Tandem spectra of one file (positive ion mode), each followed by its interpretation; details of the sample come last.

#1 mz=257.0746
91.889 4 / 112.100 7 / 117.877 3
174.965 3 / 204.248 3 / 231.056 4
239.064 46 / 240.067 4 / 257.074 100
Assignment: Ion C14H13N2OS+, likely [M+H]+ of C14H12N2OS; structure open. A better scan would help confirm this. Confidence 0.71. Observed at 1.5 min.
Peak formulas, by exact mass: 257.074 = C14H13N2OS+ precursor; 239.064 = C14H11N2S+

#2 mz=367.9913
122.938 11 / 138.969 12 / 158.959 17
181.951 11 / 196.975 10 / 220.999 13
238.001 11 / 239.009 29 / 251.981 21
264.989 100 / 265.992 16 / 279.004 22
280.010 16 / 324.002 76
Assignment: Reads as metal adduct ion. A better scan would help confirm this. Confidence 0.77. Observed at 1.5 min.

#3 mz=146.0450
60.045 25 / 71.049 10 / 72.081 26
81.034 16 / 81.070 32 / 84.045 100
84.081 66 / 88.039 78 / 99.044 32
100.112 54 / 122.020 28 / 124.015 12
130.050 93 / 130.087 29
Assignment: Composition C5H8NO4+; not identified further. May be an in-source fragment. Observed at 1.5 min.

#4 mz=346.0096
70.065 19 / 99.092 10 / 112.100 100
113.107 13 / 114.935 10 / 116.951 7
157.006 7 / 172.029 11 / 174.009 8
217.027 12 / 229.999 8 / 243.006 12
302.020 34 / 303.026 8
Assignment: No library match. Formula: undetermined. Mass differences fit CO2 to 302.020. Low-mass fragments fit 113.107 C6H13N2+, 99.092 C5H11N2+, 70.065 C4H8N+. Often a marker: 70.065 (proline immonium); isomers are possible. Observed at 1.5 min.

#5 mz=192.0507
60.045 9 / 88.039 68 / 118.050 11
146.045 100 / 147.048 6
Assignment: Likely Nitrilotriacetic acid, O=C(O)CN(CC(=O)O)CC(=O)O (C6H9NO6, [M+H]+). Class: Carboxylic acids and derivatives. Confidence 0.88. Observed at 1.5 min.
Structure candidates for C6H9NO6 [M+H]+, most likely first: Nitrilotriacetic acid, O=C(O)CN(CC(=O)O)CC(=O)O (0.88); other (0.12)
Peak formulas, by exact mass: 146.045 = C5H8NO4+; 118.050 = C4H8NO3+; 88.039 = C3H6NO2+; 60.045 = C2H6NO+

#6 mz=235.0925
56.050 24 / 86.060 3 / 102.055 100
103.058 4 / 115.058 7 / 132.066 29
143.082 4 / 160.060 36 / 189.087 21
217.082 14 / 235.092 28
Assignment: Likely Ethylenediaminetriacetic acid, O=C(O)CNCCN(CC(=O)O)CC(=O)O (C8H14N2O6, [M+H]+). Class: Carboxylic acids and derivatives. Confidence 0.71. Observed at 1.5 min.
Structure candidates for C8H14N2O6 [M+H]+, most likely first: Ethylenediaminetriacetic acid, O=C(O)CNCCN(CC(=O)O)CC(=O)O (0.71); other (0.29)
Peak formulas, by exact mass: 235.092 = C8H15N2O6+ precursor; 217.082 = C8H13N2O5+; 189.087 = C7H13N2O4+; 160.060 = C6H10NO4+; 132.066 = C5H10NO3+; 102.055 = C4H8NO2+; 56.050 = C3H6N+

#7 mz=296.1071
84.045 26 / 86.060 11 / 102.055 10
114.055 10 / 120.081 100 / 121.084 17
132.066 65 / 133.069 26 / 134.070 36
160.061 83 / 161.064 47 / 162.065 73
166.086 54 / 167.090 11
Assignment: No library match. Formula: undetermined. Low-mass fragments fit 160.061 C6H10NO4+, 132.066 C5H10NO3+, 120.081 C8H10N+, 114.055 C5H8NO2+, 102.055 C4H8NO2+, 86.060 C4H8NO+, 84.045 C4H6NO+. Often a marker: 120.081 (phenylalanine immonium), 84.045 (glutamate or glutamine fragment); isomers are possible. Observed at 1.6 min.

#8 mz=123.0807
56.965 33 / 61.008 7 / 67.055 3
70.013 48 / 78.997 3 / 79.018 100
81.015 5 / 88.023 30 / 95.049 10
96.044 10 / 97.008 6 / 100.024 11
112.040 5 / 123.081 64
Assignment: Ion C8H11O+, likely [M+H]+ of C8H10O; structure open. Observed at 1.6 min.

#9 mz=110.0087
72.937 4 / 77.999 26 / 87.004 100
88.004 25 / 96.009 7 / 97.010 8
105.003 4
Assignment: Reads as magnesium adduct ion (MgC3H4NO2+). Confidence 0.94. Observed at 1.6 min.

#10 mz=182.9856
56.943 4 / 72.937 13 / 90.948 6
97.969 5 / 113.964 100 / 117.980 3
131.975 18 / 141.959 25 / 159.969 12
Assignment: Reads as inorganic or metal-containing ion. Confidence 0.80. Observed at 1.6 min.

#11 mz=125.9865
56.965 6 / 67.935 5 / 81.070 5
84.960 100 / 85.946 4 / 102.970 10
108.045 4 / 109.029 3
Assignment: Reads as calcium adduct ion (CaC3H4NO2+). Confidence 0.65. Observed at 1.6 min.

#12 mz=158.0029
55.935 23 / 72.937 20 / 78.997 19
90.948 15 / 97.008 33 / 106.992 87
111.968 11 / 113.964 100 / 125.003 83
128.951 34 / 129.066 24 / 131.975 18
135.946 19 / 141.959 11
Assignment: Reads as iron adduct ion (FeC5H10O2+). A better scan would help confirm this. Confidence 0.95. Observed at 1.6 min.

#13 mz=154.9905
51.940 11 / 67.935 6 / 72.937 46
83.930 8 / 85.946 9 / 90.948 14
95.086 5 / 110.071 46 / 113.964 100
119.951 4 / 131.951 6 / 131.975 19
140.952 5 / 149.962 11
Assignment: Reads as inorganic or metal-containing ion. Confidence 0.80. Observed at 1.7 min.

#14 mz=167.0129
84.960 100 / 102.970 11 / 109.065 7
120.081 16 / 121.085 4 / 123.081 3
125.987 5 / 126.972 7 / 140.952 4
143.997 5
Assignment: Reads as calcium adduct ion (CaC5H7N2O2+). Confidence 0.86. Observed at 1.7 min.

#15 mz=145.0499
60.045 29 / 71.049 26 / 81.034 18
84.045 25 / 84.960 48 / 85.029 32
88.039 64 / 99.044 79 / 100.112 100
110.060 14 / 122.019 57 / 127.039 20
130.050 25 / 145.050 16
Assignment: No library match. Formula: undetermined. Mass differences fit H2O to 127.039, CH2O2 to 99.044, C2H4O2 to 85.029, C2H2O3 to 71.049. Low-mass fragments fit 127.039 C6H7O3+, 110.060 C6H8NO+, 99.044 C5H7O2+, 88.039 C3H6NO2+, 85.029 C4H5O2+, 84.045 C4H6NO+, 81.034 C5H5O+, 71.049 C4H7O+. Often a marker: 84.045 (glutamate or glutamine fragment); isomers are possible. Observed at 1.7 min.

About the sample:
Organism: Homo sapiens
Instrument: Q Exactive
Study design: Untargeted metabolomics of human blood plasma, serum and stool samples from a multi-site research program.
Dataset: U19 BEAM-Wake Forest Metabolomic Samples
Keywords: Serum, Plasma, Fecal
